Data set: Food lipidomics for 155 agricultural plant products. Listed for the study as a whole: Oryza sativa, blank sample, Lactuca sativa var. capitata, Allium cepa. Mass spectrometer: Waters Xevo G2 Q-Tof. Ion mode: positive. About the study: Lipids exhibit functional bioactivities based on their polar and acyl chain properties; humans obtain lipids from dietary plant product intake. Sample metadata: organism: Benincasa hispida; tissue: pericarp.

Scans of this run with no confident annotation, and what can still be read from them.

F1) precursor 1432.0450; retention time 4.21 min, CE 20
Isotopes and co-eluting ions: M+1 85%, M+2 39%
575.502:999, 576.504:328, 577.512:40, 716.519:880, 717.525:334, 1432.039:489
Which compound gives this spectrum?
The ion is C78H149N2O16P2+. Another ion of the same compound would help confirm this. Much of the strong signal is not assigned to this ion.

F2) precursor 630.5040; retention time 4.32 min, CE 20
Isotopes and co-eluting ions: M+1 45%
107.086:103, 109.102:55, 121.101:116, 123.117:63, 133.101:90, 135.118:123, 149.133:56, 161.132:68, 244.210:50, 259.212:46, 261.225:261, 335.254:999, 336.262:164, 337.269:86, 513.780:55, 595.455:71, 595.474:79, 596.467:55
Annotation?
The ion is C39H68NO5+. Much of the strong signal is not assigned to this ion.

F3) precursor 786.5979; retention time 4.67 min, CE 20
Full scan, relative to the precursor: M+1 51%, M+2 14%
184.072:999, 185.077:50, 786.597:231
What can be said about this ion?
Best ion formula, uncertain: C44H85NO8P+.
Fragment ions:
  786.597 precursor
  184.072 C5H15NO4P+

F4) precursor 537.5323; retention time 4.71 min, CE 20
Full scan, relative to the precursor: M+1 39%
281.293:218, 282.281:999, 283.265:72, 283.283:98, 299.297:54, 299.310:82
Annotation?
[M+H]+ of C34H68N2O2; a weak lead is N-[2-(hexadecanoylamino)ethyl]hexadecanamide, CCCCCCCCCCCCCCCC(=O)NCCNC(=O)CCCCCCCCCCCCCCC or something close to it. Likely class: Fatty Acyls.
Fragment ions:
  299.297 C19H39O2+
  283.265 C18H35O2+
  282.281 C18H36NO+
  281.293 C18H37N2+
Ranked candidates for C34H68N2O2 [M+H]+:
  N-[2-(hexadecanoylamino)ethyl]hexadecanamide, CCCCCCCCCCCCCCCC(=O)NCCNC(=O)CCCCCCCCCCCCCCC: 67%
  other: 33%

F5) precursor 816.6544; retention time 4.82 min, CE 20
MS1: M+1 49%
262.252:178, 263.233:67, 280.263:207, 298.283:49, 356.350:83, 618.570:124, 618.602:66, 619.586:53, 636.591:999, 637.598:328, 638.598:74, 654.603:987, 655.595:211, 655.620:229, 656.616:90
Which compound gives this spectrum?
Tentatively the lipid HexCer 40:1;O4 (C46H89NO10, [M+H]+).
Fragment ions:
  656.616 C40H82NO5+
  655.620 C41H83O5+
  655.595 C40H79O6+
  654.603 C40H80NO5+
  637.598 C44H77O2+
  636.591 C40H78NO4+
  619.586 C44H75O+
  618.602 C44H76N+
  618.570 C36H76NO6+
  356.350 C22H46NO2+
  280.263 C18H34NO+
  262.252 C18H32N+

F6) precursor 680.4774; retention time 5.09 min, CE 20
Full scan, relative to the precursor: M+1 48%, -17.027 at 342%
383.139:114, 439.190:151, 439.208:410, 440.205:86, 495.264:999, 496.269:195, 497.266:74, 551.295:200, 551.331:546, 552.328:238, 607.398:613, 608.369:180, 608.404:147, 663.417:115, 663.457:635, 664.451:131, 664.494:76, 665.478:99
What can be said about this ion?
Best ion formula, uncertain: C42H67NO4P+. Likely class: Organic phosphoric acids and derivatives.
Fragment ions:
  664.451 C41H63NO4P+
  663.457 C42H64O4P+
  552.328 C33H47NO4P+
  551.331 C34H48O4P+
  495.264 C30H40O4P+
  439.208 C26H32O4P+
  383.139 C22H24O4P+

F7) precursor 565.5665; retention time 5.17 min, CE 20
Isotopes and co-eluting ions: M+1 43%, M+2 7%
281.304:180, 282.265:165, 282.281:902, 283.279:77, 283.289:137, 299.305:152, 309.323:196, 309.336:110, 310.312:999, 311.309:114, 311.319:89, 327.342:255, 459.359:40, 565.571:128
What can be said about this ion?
[M+H]+ of C36H72N2O2; probably N-[2-(hexadecanoylamino)ethyl]octadecanamide, CCCCCCCCCCCCCCCCCC(=O)NCCNC(=O)CCCCCCCCCCCCCCC or a near isomer.
Fragment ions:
  565.571 precursor
  311.309 C19H39N2O+
  310.312 C20H40NO+
  299.305 C18H39N2O+
  282.281 C18H36NO+
Ranked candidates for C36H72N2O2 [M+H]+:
  N-[2-(hexadecanoylamino)ethyl]octadecanamide, CCCCCCCCCCCCCCCCCC(=O)NCCNC(=O)CCCCCCCCCCCCCCC: 70%
  other: 30%

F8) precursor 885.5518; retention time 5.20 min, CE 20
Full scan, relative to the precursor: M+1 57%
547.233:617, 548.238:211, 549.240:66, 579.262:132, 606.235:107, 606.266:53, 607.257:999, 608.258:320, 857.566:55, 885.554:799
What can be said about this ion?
Likely formula C55H72N4O6 ([M+H]+, ion C55H73N4O6+). Likely class: Tetrapyrroles and derivatives.
Fragment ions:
  885.554 precursor
  857.566 C54H73N4O5+
  607.257 C35H35N4O6+
  606.266 C36H36N3O6+
  579.262 C34H35N4O5+
  547.233 C33H31N4O4+
Ranked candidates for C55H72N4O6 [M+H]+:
  C=CC1=C(C)C2=NC1=CC1=NC(=C(CC)C1=CO)C=c1[nH]c3c(c1C)C(=O)C(C(=O)OC)C=3C1=NC(=C2)C(C)C1CCC(=O)OCC=C(C)CCCC(C)CCCC(C)CCCC(C)C: 30%
  C=CC1=C(C)C2=NC1=CC1=NC(=CC3=NC4=C(C5=NC(=C2)C(C)C5CCC(=O)OCC=C(C)CCCC(C)CCCC(C)CCCC(C)C)C(O)(C(=O)OC)C(=O)C4=C3C)C(CC)=C1C: 7%
  C=CC1=C2C=C3N=C(C=c4[nH]c5c(c4C)C(=O)C(C(=O)OC)C=5C4=NC(=CC(=N2)C1=CO)C(C)C4CCC(=O)OCC=C(C)CCCC(C)CCCC(C)CCCC(C)C)C(CC)=C3C: 4%
  other: 59%

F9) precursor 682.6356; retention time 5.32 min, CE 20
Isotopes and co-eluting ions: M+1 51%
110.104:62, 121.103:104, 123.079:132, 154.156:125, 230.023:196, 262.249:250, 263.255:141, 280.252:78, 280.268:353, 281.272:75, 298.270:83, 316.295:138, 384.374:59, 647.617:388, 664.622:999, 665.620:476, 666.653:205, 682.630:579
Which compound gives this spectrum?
Likely formula C42H83NO5 ([M+H]+, ion C42H84NO5+).

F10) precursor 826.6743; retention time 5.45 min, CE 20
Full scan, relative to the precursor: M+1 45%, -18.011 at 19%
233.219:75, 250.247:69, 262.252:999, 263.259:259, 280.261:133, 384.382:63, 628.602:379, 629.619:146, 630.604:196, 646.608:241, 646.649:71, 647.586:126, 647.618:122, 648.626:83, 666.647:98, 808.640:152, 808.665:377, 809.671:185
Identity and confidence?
Tentatively the lipid HexCer 42:2;O3 (C48H91NO9, [M+H]+).
Fragment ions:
  808.665 C48H90NO8+
  666.647 C46H84NO+
  648.626 C42H82NO3+
  647.618 C46H79O+
  647.586 C38H79O7+
  646.649 C43H84NO2+
  646.608 C42H80NO3+
  629.619 C43H81O2+
  628.602 C42H78NO2+
  384.382 C24H50NO2+
  280.261 C18H34NO+
  262.252 C18H32N+

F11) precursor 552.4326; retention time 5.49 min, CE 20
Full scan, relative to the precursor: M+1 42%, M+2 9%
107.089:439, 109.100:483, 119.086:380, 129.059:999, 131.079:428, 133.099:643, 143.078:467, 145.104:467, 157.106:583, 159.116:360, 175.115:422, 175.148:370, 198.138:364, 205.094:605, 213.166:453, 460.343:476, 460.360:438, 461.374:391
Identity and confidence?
Neutral losses: C3H9NO2 to 461.374. Formula: undetermined. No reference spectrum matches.

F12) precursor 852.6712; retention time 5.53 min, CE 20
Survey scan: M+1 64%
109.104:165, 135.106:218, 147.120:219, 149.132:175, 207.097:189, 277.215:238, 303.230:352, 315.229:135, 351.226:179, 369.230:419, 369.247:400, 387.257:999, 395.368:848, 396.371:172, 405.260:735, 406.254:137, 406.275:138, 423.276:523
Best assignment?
Best ion formula, uncertain: C53H90NO7+.
Fragment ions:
  423.276 C24H39O6+
  395.368 C29H47+
  315.229 C21H31O2+
  303.230 C20H31O2+
  277.215 C18H29O2+
  149.132 C11H17+

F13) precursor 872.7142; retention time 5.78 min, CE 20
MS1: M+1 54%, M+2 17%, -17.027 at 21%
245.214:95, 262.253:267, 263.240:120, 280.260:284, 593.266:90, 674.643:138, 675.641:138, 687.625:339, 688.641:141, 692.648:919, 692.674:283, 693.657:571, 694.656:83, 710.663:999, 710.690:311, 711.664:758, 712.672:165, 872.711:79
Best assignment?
Likely the lipid HexCer 44:1;O4 (C50H97NO10, [M+H]+).
Fragment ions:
  872.711 precursor
  711.664 C48H87O3+
  710.663 C44H88NO5+
  694.656 C47H84NO2+
  693.657 C48H85O2+
  692.674 C48H86NO+
  688.641 C41H86NO6+
  675.641 C48H83O+
  674.643 C44H84NO3+
  262.253 C18H32N+

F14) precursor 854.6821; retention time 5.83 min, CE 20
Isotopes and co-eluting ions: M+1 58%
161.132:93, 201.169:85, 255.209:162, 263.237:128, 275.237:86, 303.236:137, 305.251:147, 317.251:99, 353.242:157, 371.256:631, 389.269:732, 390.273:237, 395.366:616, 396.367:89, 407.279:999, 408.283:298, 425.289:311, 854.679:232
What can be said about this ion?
Likely formula C53H88O7 ([M+NH4]+, ion C53H92NO7+). Likely class: Steroids and steroid derivatives.
Fragment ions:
  854.679 precursor
  425.289 C24H41O6+
  407.279 C24H39O5+
  395.366 C29H47+
  389.269 C24H37O4+
  371.256 C24H35O3+
  275.237 C19H31O+
  263.237 C18H31O+
  255.209 C19H27+
  161.132 C12H17+
Ranked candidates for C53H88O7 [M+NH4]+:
  C=C(C)C(CC)CCC(C)C1CCC2C3CC=C4CC(OC5OC(COC(=O)CCCCCCCC=CCC=CCCCCC)C(O)C(O)C5O)CCC4(C)C3CCC12C: 15%
  CCCCCC=CCC=CCCCCCCCC(=O)C(O)C1OC(OC2CCC3(C)C(=CCC4C3CCC3(C)C(C(C)C=CC(CC)C(C)C)CCC43)C2)C(O)C(O)C1O (in silico): 4%
  other: 81%

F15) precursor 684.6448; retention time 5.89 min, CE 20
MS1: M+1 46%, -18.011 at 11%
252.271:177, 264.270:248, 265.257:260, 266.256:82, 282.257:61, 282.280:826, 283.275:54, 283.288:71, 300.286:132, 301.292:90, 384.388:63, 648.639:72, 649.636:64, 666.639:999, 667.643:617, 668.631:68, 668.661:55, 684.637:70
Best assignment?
Tentatively the lipid Cer 42:0;O4 (C42H85NO5, [M+H]+).
Fragment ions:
  666.639 C42H84NO4+
  384.388 C24H50NO2+
  301.292 C22H37+
  282.280 C18H36NO+
  264.270 C18H34N+
  252.271 C17H34N+

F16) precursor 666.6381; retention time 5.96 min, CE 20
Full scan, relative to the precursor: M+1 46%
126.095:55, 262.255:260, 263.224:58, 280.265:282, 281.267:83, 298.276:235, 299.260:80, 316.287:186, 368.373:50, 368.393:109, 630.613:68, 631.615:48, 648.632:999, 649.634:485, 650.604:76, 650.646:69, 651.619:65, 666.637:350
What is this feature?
Tentatively the lipid Cer 42:1;O3 (C42H83NO4, [M+H]+).
Fragment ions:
  666.637 precursor
  650.604 C41H80NO4+
  648.632 C42H82NO3+
  630.613 C42H80NO2+
  368.393 C24H50NO+
  316.287 C18H38NO3+
  298.276 C18H36NO2+
  280.265 C18H34NO+
  263.224 C14H31O4+
  262.255 C18H32N+

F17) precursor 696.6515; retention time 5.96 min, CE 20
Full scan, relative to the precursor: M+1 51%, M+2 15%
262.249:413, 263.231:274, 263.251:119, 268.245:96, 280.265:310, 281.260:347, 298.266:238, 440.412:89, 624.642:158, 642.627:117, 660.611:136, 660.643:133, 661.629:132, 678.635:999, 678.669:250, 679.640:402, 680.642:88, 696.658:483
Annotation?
Tentatively the lipid Cer 43:1;O4 (C43H85NO5, [M+H]+).
Fragment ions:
  696.658 precursor
  678.635 C43H84NO4+
  440.412 C27H54NO3+
  280.265 C18H34NO+

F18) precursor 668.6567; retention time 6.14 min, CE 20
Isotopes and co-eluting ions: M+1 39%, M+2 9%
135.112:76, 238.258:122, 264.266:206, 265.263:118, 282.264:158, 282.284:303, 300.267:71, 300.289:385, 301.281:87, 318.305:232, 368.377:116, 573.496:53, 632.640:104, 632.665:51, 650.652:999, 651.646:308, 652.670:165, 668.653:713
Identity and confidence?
Likely formula C42H85NO4 ([M+H]+, ion C42H86NO4+). Likely class: Sphingolipids. This scan alone may not settle the call.
Fragment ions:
  668.653 precursor
  650.652 C42H84NO3+
  632.640 C42H82NO2+
  300.289 C18H38NO2+
  300.267 C21H34N+
  264.266 C18H34N+

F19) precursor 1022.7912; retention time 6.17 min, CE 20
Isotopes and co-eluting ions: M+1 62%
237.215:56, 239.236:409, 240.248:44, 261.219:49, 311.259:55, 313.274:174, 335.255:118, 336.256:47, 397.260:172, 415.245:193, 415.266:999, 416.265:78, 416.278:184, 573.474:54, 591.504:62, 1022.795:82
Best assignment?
[M+NH4]+ of C59H104O12; a weak lead is CCC=CCC=CCC=CCCCCCCCC(=O)OCC(COC1OC(C(=O)O)C(O)C(O)C1OC(=O)CCCCCCCCCCCCCCC)OC(=O)CCCCCCCCCCCCCCC or something close to it. Likely class: Organooxygen compounds.
Fragment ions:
  1022.795 precursor
  591.504 C37H67O5+
  573.474 C33H65O7+
  416.278 C25H38NO4+
  416.265 C21H38NO7+
  397.260 C22H37O6+
  335.255 C21H35O3+
  313.274 C19H37O3+
  311.259 C19H35O3+
  261.219 C18H29O+
  239.236 C16H31O+
Ranked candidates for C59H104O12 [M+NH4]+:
  CCC=CCC=CCC=CCCCCCCCC(=O)OCC(COC1OC(C(=O)O)C(O)C(O)C1OC(=O)CCCCCCCCCCCCCCC)OC(=O)CCCCCCCCCCCCCCC: 58%
  other: 42%

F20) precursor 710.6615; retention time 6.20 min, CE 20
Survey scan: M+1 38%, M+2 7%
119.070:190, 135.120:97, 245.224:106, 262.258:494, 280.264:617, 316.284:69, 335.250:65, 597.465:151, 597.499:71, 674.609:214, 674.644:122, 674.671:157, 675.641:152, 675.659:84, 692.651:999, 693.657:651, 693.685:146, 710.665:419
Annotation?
Likely formula C44H87NO5 ([M+H]+, ion C44H88NO5+). Likely class: Sphingolipids.
Fragment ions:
  710.665 precursor
  692.651 C44H86NO4+
  674.644 C44H84NO3+
  316.284 C18H38NO3+
  280.264 C18H34NO+
  245.224 C18H29+
  119.070 C5H11O3+

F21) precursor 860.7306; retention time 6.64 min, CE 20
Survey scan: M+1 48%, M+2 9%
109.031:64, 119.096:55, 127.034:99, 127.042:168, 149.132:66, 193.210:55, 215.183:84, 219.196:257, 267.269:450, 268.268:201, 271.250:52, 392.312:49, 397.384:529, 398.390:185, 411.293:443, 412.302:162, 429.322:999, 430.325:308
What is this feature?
Best ion formula, uncertain: C53H98NO7+.
Fragment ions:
  429.322 C24H45O6+
  397.384 C29H49+
  267.269 C18H35O+
  219.196 C12H27O3+
  149.132 C11H17+

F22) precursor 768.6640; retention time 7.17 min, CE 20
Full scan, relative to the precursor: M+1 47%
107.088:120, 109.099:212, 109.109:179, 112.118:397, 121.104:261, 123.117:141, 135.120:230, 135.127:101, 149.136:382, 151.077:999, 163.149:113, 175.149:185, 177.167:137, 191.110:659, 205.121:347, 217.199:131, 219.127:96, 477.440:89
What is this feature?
The ion is C53H86NO2+. This scan alone may not settle the call. Much of the strong signal is not assigned to this ion.

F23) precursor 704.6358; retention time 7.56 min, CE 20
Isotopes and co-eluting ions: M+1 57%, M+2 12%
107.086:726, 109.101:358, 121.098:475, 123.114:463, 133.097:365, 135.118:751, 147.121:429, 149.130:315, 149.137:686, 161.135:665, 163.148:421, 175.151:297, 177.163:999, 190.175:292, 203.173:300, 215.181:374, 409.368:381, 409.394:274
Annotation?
Best ion formula, uncertain: C48H82NO2+. Much of the strong signal is not assigned to this ion.

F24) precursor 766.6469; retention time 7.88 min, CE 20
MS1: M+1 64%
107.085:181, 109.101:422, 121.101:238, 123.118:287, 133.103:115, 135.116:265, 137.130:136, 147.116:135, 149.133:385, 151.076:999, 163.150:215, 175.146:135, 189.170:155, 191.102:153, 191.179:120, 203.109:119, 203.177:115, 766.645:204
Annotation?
Likely formula C53H80O2 ([M+NH4]+, ion C53H84NO2+).
Fragment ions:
  766.645 precursor
  191.179 C14H23+
  175.146 C13H19+
  163.150 C12H19+
  151.076 C9H11O2+
  149.133 C11H17+
  147.116 C11H15+
  135.116 C10H15+
  133.103 C10H13+
  123.118 C9H15+
  121.101 C9H13+
  109.101 C8H13+
  107.085 C8H11+
Ranked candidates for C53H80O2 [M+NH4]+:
  Plastoquinone, CC(C)=CCCC(C)=CCCC(C)=CCCC(C)=CCCC(C)=CCCC(C)=CCCC(C)=CCCC(C)=CCCC(C)=CCC1=CC(=O)C(C)=C(C)C1=O: 46%
  CC(C)=CCCC(C)=CCCC(C)=CCCC(C)=CCCC(C)=CCCC=C(C)CCC(C)=CCCC(C)=CCCC(C)=CCC1=CC(=O)C(C)=C(C)C1=O: 4%
  other: 50%

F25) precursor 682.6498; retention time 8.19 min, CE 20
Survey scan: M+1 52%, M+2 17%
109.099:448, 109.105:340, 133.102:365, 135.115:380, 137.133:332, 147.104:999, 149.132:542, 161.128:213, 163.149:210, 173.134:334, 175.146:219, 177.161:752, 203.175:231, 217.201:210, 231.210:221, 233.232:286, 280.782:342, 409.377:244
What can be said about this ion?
Best ion formula, uncertain: C46H84NO2+. Much of the strong signal is not assigned to this ion.
